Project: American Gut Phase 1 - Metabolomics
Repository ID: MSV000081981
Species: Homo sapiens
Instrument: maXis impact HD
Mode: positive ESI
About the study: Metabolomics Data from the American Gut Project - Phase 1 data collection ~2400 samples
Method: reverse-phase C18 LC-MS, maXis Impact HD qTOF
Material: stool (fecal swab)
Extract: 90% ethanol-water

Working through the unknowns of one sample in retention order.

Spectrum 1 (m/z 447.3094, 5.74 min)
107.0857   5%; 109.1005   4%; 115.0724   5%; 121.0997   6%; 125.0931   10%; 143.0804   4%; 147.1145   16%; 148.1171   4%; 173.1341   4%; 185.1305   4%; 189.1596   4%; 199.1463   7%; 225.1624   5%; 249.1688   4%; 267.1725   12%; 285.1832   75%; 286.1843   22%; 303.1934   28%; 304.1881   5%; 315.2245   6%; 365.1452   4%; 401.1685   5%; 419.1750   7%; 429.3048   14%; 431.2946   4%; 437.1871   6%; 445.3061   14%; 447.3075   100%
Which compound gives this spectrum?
Likely formula C27H42O5 ([M+H]+, ion C27H43O5+). Estimated probability 0.81.
Annotated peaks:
- m/z 107.0857 C8H11+
- m/z 109.1005 C8H13+
- m/z 225.1624 C17H21+
- m/z 249.1688 C12H25O5+
- m/z 285.1832 C19H25O2+
- m/z 303.1934 C19H27O3+
- m/z 447.3075 C27H43O5+ (precursor)
Candidates, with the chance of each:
- 9% CC1=C(C2CCC3CC(O)CCC3(C)C2CC(=O)O)CC2OC3(CCC(C)CO3)C(C)C12 as [M+H]+
- 8% Alliogenin, CC1CCC2(OC1)OC1CC3C4CC(O)C5(O)CC(O)C(O)CC5(C)C4CCC3(C)C1C2C as [M+H-H2O]+
- 5% CC1CCC2(OC1)OC1CC3C4C(O)C=C5CC(O)CCC5(C)C4C(O)CC3(C)C1C2C as [M+H]+
- 4% 2alpha,5alpha-epoxy-(25r)-spirostan-3beta,6beta-diol, CC1CCC2(OC1)OC1CC3C4CC(O)C56CC(O)C(CC5(C)C4CCC3(C)C1C2C)O6 as [M+H]+
- 3% CC1CCC2(OC1)OC1CC3C4CC(O)C5C(=O)C(O)CCC5(C)C4CCC3(C)C1C2C as [M+H]+
- 71% not listed

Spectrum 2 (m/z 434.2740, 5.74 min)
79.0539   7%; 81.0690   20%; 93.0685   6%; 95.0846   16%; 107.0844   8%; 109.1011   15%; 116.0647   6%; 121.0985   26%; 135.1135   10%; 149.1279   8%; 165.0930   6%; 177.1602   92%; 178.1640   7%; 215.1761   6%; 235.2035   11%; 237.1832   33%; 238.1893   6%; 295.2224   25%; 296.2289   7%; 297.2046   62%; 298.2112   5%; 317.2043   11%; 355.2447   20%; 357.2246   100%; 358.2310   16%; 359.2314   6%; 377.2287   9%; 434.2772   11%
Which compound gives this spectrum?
The ion is C21H40NO8+. This scan alone may not settle the call. Estimated probability 0.94.
Annotated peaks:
- m/z 79.0539 C6H7+
- m/z 81.0690 C6H9+
- m/z 95.0846 C7H11+
- m/z 107.0844 C8H11+
- m/z 109.1011 C8H13+
- m/z 237.1832 C15H25O2+
- m/z 297.2046 C17H29O4+
- m/z 357.2246 C19H33O6+
- m/z 434.2772 C21H40NO8+ (precursor)

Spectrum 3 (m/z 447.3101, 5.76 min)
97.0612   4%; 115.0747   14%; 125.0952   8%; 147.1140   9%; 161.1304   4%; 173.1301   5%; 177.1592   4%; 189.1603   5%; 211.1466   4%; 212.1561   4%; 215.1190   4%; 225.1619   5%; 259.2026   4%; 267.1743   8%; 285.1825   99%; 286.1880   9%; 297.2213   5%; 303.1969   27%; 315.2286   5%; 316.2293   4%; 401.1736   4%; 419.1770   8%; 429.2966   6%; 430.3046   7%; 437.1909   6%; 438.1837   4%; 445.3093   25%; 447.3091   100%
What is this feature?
The ion is C27H43O5+.

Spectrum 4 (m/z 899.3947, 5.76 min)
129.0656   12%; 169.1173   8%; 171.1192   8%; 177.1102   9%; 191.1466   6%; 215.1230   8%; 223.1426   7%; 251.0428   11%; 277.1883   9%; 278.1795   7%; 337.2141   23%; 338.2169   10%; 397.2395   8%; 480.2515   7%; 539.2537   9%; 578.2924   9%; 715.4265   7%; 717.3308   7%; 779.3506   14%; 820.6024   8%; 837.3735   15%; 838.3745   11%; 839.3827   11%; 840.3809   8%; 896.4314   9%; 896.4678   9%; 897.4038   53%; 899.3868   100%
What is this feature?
Low-mass fragments fit 129.0656 C5H9N2O2+. No formula scored well. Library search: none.

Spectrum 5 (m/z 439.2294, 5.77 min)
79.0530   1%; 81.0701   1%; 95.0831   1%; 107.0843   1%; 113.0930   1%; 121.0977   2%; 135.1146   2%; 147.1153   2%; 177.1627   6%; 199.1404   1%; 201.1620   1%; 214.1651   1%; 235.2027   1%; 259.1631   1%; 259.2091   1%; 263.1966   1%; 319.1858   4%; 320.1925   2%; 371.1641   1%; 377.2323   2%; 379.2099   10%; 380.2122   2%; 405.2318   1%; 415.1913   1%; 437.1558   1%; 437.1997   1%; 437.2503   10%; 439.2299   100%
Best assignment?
Likely formula C21H36O8 ([M+Na]+, ion C21H36NaO8+). Estimated probability 0.95.
Annotated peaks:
- m/z 81.0701 C6H9+
- m/z 107.0843 C8H11+
- m/z 177.1627 C13H21+
- m/z 235.2027 C14H28NaO+
- m/z 263.1966 C15H28NaO2+
- m/z 319.1858 C17H28NaO4+
- m/z 439.2299 C21H36NaO8+ (precursor)

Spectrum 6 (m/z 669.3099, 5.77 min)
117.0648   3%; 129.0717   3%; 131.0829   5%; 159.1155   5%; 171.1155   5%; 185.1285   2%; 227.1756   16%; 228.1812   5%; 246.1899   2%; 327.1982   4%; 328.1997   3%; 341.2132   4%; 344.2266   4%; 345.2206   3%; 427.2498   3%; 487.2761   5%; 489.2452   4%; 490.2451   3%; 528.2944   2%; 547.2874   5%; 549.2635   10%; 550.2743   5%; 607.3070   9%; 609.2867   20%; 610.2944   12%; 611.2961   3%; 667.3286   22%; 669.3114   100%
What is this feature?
Best ion formula, uncertain: C31H50NaO14+. Estimated probability 0.71.
Annotated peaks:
- m/z 159.1155 C12H15+
- m/z 171.1155 C13H15+
- m/z 328.1997 C19H29NaO3+•
- m/z 345.2206 C25H29O+
- m/z 487.2761 C21H43O12+
- m/z 489.2452 C25H38NaO8+
- m/z 549.2635 C27H42NaO10+
- m/z 607.3070 C30H48NaO11+
- m/z 609.2867 C29H46NaO12+
- m/z 669.3114 C31H50NaO14+ (precursor)

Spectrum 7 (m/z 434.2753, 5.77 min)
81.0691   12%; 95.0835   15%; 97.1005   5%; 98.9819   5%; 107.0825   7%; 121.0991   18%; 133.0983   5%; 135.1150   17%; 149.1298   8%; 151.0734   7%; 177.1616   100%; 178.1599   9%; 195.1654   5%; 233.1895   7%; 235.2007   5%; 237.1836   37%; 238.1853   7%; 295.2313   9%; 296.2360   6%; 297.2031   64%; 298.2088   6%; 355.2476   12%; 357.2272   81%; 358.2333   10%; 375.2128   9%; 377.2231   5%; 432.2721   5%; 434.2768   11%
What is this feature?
The ion is C21H40NO8+. This scan alone may not settle the call.

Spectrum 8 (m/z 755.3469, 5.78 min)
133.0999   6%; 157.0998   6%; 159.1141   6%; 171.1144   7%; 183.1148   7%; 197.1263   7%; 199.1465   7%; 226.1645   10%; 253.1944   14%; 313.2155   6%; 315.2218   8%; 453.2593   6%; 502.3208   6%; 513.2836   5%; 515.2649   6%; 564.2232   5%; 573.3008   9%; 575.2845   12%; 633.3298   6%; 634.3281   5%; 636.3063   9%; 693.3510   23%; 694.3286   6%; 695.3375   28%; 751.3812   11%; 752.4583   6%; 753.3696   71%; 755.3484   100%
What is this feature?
Best ion formula, uncertain: C35H56NaO16+. This ion alone may not settle the call.
